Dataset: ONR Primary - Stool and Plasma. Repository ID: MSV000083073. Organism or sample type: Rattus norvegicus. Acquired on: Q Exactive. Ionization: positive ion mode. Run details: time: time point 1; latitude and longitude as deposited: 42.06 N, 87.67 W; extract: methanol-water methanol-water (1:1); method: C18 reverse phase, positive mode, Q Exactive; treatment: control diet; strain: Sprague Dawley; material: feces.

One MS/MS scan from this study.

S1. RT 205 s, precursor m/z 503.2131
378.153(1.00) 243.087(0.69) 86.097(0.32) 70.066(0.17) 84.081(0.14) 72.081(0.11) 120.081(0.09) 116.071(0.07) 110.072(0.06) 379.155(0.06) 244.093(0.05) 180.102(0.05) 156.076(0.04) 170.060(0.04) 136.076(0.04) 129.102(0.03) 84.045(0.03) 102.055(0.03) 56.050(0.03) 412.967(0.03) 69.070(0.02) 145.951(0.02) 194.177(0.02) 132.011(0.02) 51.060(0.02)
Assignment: Fragments with one fitting formula: 120.081 C8H10N+, 116.071 C5H10NO2+, 110.072 C5H8N3+, 86.097 C5H12N+, 84.081 C5H10N+, 72.081 C4H10N+, 70.066 C4H8N+. Commonly read as 86.097 (leucine or isoleucine immonium), 70.066 (proline immonium), though other structures fit. Tentative formulas, best first: C24H31N4O8+ (97% of fragment height).
